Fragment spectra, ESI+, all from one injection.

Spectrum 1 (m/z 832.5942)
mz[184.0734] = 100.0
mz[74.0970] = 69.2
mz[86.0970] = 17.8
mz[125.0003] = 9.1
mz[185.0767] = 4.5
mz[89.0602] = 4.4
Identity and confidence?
Fragments with one fitting formula: 86.0970 C5H12N+, 74.0970 C4H12N+. No confident formula. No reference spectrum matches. Retention time: 677 s.

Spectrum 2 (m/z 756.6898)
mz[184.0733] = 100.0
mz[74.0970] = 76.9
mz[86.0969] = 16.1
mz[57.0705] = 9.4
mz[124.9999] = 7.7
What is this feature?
Fragments with one fitting formula: 86.0969 C5H12N+, 74.0970 C4H12N+, 57.0705 C4H9+. Candidate ion formulas, none certain: C46H94NO4S+ 0.09. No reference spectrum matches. Retention time: 692 s.

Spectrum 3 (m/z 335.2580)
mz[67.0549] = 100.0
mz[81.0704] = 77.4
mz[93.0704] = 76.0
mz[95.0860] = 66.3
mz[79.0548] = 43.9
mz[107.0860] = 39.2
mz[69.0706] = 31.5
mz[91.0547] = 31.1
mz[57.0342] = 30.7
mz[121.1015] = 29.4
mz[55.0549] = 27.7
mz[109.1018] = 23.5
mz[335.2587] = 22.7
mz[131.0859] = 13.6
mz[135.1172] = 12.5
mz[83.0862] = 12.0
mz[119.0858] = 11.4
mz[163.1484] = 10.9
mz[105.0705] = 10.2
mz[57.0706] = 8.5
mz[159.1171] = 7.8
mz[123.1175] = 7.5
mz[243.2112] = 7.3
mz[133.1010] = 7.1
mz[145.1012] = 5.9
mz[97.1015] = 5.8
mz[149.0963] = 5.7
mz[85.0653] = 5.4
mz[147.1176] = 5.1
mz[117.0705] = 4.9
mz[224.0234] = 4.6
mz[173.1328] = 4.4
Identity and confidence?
A weak lead: MG 18:3, C21H36O4, [M+H-H2O]+. Confidence 0.68. Retention time: 694 s.
Fragment ions: 335.2587 C21H35O3+ precursor | 243.2112 C18H27+ (C3H8O3 lost) | 173.1328 C13H17+ (C8H18O3 lost) | 163.1484 C12H19+ (C9H16O3 lost) | 159.1171 C12H15+ (C9H20O3 lost) | 149.0963 C10H13O+ (C11H22O2 lost) | 147.1176 C11H15+ (C10H20O3 lost) | 145.1012 C11H13+ (C10H22O3 lost) | 135.1172 C10H15+ | 133.1010 C10H13+ | 131.0859 C10H11+ | 123.1175 C9H15+ | 121.1015 C9H13+ | 119.0858 C9H11+ | 117.0705 C9H9+ | 109.1018 C8H13+ | 107.0860 C8H11+ | 105.0705 C8H9+ | 97.1015 C7H13+ | 95.0860 C7H11+ | 93.0704 C7H9+ | 91.0547 C7H7+ | 85.0653 C5H9O+ | 83.0862 C6H11+ | 81.0704 C6H9+ | 79.0548 C6H7+ | 69.0706 C5H9+ | 67.0549 C5H7+ | 57.0706 C4H9+ | 57.0342 C3H5O+ | 55.0549 C4H7+

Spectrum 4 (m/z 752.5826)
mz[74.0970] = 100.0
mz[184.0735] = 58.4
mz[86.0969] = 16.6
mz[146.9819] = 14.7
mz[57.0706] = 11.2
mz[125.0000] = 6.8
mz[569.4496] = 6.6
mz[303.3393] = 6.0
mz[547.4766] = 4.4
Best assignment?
Fragments with one fitting formula: 86.0969 C5H12N+, 74.0970 C4H12N+. No confident formula. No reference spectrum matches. Retention time: 708 s.

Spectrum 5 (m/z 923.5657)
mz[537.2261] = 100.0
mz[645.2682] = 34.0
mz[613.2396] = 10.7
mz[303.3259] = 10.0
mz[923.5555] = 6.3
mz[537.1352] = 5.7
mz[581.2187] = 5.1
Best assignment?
Ion C56H76N4NaO6+, likely [M+Na]+ of C56H76N4O6; structure open. Likely class: Tetrapyrroles and derivatives. This ion alone may not settle the call. Confidence 0.88. Retention time: 714 s.
Fragment ions: 645.2682 C36H38N4NaO6+ | 581.2187 C34H30N4NaO4+

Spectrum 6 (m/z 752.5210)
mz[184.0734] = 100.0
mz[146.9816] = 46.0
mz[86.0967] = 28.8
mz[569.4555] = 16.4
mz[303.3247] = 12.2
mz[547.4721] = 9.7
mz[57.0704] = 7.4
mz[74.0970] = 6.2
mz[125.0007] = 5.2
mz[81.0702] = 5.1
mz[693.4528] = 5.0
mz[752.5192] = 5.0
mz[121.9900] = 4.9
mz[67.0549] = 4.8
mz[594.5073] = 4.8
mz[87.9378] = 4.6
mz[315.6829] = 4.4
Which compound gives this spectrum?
Ion formula probably C40H76NNaO8P+. Likely class: Glycerophospholipids. Confidence 0.89. Retention time: 724 s.
Fragment ions: 752.5192 C40H76NNaO8P+ precursor | 594.5073 C34H69NNaO5+ (C6H7O3P lost) | 146.9816 C2H5NaO4P+ | 86.0967 C5H12N+ | 81.0702 C6H9+ | 74.0970 C4H12N+ | 67.0549 C5H7+ | 57.0704 C4H9+

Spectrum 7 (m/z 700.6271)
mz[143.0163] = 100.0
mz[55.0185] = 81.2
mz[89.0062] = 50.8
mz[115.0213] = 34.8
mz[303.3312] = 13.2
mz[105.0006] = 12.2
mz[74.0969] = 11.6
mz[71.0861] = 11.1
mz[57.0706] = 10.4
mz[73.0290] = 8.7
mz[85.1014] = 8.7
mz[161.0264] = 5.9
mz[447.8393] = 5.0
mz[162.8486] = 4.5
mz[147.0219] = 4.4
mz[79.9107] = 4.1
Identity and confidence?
Fragments with one fitting formula: 85.1014 C6H13+, 74.0969 C4H12N+, 73.0290 C3H5O2+, 71.0861 C5H11+. No confident formula. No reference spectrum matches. Retention time: 726 s.

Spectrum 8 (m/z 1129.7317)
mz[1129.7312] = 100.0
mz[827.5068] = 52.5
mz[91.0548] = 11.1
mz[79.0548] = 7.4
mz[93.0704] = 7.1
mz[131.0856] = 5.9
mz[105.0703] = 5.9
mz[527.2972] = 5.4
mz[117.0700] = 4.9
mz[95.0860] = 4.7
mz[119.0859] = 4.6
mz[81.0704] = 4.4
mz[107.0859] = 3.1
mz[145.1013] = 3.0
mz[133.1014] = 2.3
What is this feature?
Fragments with one fitting formula: 145.1013 C11H13+, 131.0856 C10H11+, 119.0859 C9H11+, 117.0700 C9H9+, 107.0859 C8H11+, 105.0703 C8H9+, 95.0860 C7H11+, 93.0704 C7H9+, 91.0548 C7H7+, 81.0704 C6H9+, 79.0548 C6H7+. Commonly read as 91.0548 (benzyl or tropylium), though other structures fit. No confident formula. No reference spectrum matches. Retention time: 734 s.

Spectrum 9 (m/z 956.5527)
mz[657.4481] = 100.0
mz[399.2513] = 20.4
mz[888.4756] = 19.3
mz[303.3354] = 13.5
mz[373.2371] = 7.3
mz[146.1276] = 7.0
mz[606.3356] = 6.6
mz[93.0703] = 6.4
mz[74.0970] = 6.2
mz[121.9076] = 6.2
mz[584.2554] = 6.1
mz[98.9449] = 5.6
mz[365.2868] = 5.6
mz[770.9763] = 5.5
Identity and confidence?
Fragments with one fitting formula: 93.0703 C7H9+, 74.0970 C4H12N+. No confident formula. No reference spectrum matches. Retention time: 746 s.

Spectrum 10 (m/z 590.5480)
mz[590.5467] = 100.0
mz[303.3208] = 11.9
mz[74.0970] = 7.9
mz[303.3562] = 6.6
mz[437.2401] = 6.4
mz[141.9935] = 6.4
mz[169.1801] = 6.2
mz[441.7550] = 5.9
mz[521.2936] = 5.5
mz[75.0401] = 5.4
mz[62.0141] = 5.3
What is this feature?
The ion is C36H73NNaO3+. This ion alone may not settle the call. Retention time: 749 s.

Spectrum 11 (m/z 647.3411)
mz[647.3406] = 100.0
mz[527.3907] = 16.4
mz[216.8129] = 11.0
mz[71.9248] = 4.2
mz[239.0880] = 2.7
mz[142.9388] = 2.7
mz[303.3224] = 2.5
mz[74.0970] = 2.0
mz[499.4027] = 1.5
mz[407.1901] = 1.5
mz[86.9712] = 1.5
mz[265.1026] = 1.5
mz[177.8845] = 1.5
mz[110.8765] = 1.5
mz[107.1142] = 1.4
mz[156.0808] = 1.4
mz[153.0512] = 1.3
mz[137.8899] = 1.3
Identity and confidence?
Fragments with one fitting formula: 156.0808 C11H10N+, 74.0970 C4H12N+. No confident formula. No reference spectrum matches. Retention time: 757 s.

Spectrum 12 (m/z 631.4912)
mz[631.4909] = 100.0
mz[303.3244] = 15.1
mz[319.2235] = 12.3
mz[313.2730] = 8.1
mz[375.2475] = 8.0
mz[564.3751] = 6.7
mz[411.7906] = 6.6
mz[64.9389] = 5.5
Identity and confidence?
The ion is C37H68NaO6+. This scan alone may not settle the call. Retention time: 760 s.

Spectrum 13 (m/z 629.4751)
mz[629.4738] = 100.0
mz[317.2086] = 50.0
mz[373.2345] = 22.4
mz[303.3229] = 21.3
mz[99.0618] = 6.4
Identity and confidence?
Ion formula probably C37H66NaO6+. Retention time: 766 s.

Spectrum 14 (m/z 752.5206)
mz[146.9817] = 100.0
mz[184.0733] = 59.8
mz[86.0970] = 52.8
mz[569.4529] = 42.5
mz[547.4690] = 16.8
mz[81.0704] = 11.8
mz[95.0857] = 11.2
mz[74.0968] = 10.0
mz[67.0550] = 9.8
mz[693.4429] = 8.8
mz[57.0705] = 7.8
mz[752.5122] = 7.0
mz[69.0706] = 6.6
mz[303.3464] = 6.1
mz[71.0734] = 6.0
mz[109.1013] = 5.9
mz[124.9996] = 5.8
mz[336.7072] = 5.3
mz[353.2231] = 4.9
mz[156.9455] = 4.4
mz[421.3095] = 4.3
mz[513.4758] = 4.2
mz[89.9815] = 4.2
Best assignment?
Ion C40H76NNaO8P+, likely [M+Na]+ of C40H76NO8P; structure open. Likely class: Glycerophospholipids. Confidence 0.88. Retention time: 773 s.
Fragment ions: 421.3095 C22H46O5P+ | 353.2231 C18H35NaO3P+ | 146.9817 C2H5NaO4P+ | 109.1013 C8H13+ | 95.0857 C7H11+ | 89.9815 CNO4+ | 86.0970 C5H12N+ | 81.0704 C6H9+ | 74.0968 C4H12N+ | 69.0706 C5H9+ | 67.0550 C5H7+ | 57.0705 C4H9+

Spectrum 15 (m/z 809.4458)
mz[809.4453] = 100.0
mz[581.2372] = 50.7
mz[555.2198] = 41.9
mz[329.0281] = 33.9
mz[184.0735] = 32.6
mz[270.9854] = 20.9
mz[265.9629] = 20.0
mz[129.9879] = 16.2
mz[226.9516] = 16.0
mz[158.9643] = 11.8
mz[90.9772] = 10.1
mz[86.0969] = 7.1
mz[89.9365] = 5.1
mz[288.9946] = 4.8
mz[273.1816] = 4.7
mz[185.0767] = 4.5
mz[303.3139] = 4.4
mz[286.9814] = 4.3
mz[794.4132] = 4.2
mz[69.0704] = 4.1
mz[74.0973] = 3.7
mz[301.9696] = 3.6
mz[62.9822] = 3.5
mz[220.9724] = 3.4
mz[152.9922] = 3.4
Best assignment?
Fragments with one fitting formula: 86.0969 C5H12N+, 69.0704 C5H9+. No confident formula. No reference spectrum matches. Retention time: 776 s.

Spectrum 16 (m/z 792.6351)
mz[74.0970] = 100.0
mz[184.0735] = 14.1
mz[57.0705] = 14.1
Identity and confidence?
Ion formula probably C47H86NO8+. Retention time: 777 s.
Fragment ions: 184.0735 C9H12O4+• | 74.0970 C4H12N+ | 57.0705 C4H9+

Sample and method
Source given for the study: environmental samples
Mass spectrometer: Q Exactive HF
Study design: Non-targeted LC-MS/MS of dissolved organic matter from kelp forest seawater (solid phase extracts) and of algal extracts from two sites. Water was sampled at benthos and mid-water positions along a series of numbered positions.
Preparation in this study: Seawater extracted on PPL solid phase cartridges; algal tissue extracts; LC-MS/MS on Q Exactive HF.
This injection: material: algal tissue extract; setting: kelp forest site 2
Title: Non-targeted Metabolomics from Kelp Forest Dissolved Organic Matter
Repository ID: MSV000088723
